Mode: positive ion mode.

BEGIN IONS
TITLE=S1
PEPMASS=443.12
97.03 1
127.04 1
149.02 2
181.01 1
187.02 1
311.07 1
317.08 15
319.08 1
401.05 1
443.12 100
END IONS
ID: [M+Na]+ of C17H24O12; probably Cc1occc(=O)c1OC1OC(COC2OCC(O)(CO)C2O)C(O)C(O)C1O or a near isomer. Estimated probability 0.78. Elutes at 1.6 min.
Chance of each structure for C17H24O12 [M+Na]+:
  Cc1occc(=O)c1OC1OC(COC2OCC(O)(CO)C2O)C(O)C(O)C1O (0.12)
  Cc1occc(=O)c1OC1OC(COC2OCC(O)C(O)C2O)C(O)C(O)C1O (0.12)
  other (0.76)

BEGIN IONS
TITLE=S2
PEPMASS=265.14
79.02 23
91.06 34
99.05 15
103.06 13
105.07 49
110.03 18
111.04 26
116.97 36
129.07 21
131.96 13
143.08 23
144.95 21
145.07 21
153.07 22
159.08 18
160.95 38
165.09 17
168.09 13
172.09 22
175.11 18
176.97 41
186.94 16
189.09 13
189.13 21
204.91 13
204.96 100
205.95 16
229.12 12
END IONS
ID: Tentative composition C15H21O4+. Elutes at 1.9 min.

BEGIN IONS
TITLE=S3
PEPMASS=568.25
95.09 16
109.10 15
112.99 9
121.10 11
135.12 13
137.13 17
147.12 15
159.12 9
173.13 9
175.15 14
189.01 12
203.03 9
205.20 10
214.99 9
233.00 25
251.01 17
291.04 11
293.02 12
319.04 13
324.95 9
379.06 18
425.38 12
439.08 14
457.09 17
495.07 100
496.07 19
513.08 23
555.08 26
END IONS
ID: Tentative composition C29H39NNaO9+. Another ion of the same compound would help confirm this. Elutes at 3.3 min.

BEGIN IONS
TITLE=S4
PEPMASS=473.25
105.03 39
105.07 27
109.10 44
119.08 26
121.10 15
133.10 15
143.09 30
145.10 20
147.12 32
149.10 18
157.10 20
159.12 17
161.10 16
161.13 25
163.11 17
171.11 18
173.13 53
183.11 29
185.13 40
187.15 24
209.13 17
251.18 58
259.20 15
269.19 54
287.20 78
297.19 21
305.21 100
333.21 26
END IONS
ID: Tentative composition C27H37O7+. Estimated probability 0.78. Elutes at 3.4 min.

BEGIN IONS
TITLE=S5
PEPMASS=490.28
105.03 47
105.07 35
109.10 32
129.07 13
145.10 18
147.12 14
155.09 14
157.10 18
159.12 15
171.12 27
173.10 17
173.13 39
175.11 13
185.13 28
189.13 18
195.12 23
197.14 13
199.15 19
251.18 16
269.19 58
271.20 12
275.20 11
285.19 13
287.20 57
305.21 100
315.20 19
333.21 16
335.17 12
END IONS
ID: Tentative composition C27H40NO7+. Estimated probability 0.80. Elutes at 3.5 min.

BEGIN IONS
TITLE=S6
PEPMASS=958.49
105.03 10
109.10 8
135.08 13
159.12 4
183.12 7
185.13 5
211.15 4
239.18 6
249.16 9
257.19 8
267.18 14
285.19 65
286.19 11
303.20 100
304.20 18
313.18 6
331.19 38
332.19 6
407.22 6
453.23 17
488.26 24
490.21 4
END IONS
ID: [2M+NH4]+ of C27H34O7; a weak lead is Methyl angolensate, C=C1C2CCC3(C)C(c4ccoc4)OC(=O)CC13OC1CC(=O)C(C)(C)C(CC(=O)OC)C12C or something close to it. Another ion of the same compound would help confirm this. Estimated probability 0.55. Elutes at 3.6 min.

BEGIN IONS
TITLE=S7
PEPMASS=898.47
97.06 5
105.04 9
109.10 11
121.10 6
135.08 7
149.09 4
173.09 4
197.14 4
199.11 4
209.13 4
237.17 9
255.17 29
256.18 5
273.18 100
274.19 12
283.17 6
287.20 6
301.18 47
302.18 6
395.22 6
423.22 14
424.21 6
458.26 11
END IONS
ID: Tentative composition C52H68NO12+. Another ion of the same compound would help confirm this. Estimated probability 0.52. Elutes at 3.8 min.

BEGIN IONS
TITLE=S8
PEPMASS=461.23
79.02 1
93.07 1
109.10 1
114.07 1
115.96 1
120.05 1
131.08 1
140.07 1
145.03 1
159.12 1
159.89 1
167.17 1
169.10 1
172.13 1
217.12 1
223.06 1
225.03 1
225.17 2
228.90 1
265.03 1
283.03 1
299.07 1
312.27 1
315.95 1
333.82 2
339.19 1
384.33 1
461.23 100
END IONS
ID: Composition C27H34NaO5+; not identified further. Another ion of the same compound would help confirm this. Elutes at 4.5 min.

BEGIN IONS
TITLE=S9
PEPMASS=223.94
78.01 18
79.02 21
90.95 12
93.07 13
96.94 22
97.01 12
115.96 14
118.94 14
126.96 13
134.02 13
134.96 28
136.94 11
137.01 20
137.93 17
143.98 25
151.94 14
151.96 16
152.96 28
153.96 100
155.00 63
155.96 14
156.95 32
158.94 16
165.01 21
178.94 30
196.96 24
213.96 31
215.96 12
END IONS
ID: Likely inorganic or metal-containing ion. This scan alone may not settle the call. Estimated probability 0.75. Elutes at 8.3 min.

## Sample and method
Acquired on: Maxis II HD Bruker q-TOF
This injection: run type: standard
Project: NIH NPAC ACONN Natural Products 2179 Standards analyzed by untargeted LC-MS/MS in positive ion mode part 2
Tags: Standards, Natural Products, NIH, Spectral libraries, Pure compounds
Repository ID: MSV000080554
